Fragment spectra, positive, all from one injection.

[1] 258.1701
58.066 , 65 "C3H8N+"; 84.081 , 13 "C5H10N+"; 104.107 , 30 "C5H14NO+"; 258.170 , 100 "precursor"
ID: Likely formula C13H23NO4 ([M+H]+, ion C13H24NO4+). RT = 0.8 min

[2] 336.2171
53.902 , 6; 60.934 , 8; 82.884 , 6; 100.917 , 7; 276.195 , 13 "C17H26NO2+ (loss of C2H4O2)"; 304.191 , 16 "C18H26NO3+ (loss of CH4O)"; 336.216 , 100 "precursor"
ID: Tentative composition C19H30NO4+. RT = 3.8 min.
Possible structures for C19H29NO4 [M+H]+ (probability): CCCC(=O)C1=C(N2CCCCC2)CC(C)(C)C(C(=O)OC)C1=O, p=0.09; methyl 12-(4-hydroxyanilino)-12-oxododecanoate, COC(=O)CCCCCCCCCCC(=O)Nc1ccc(O)cc1, p=0.06; other, p=0.85

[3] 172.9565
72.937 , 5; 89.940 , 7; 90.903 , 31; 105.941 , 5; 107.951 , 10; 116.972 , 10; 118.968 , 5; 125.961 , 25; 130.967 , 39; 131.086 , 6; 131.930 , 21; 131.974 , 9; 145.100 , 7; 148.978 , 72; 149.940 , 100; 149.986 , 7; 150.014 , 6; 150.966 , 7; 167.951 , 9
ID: Reads as inorganic or metal-containing ion. RT = 4.7 min

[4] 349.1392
69.056 , 8; 82.081 , 8; 85.028 , 35 "C4H5O2+"; 87.990 , 7; 130.065 , 33 "C9H8N+"; 131.035 , 13 "C5H7O4+"; 132.081 , 16 "C9H10N+"; 136.062 , 11 "C7H8N2O+•"; 144.081 , 59 "C10H10N+"; 146.060 , 62 "C9H8NO+"; 156.081 , 60 "C11H10N+"; 168.081 , 11 "C12H10N+"; 170.060 , 13 "C11H8NO+"; 171.183 , 8; 183.091 , 10 "C12H11N2+"; 186.092 , 8 "C12H12NO+"; 188.070 , 100 "C11H10NO2+"; 202.086 , 17 "C12H12NO2+"; 218.067 , 11; 229.098 , 95; 230.081 , 32 "C13H12NO3+"; 240.102 , 8 "C15H14NO2+"; 258.113 , 46 "C15H16NO3+ (loss of C2H5NO3)"; 276.123 , 42 "C15H18NO4+ (loss of C2H3NO2)"; 331.130 , 18; 332.112 , 74 "C17H18NO6+ (loss of NH3)"; 349.141 , 29 "precursor"
ID: Likely formula C17H20N2O6 ([M+H]+, ion C17H21N2O6+). RT = 0.8 min

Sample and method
Sample origin: Mus musculus
Acquired on: Q Exactive
Preparation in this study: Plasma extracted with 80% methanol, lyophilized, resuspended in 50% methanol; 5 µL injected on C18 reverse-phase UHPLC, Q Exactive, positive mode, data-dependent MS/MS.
Material: blood plasma
Time: day 64
Social defeat: no (home cage control)
Latitude and longitude as deposited: 40.10 N, 107.25 W
Method: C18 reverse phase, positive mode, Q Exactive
Strain: C57BL/6N
Setting: normal light:dark cycle
Treatment: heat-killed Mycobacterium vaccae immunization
Title: ONR Primary - plasma
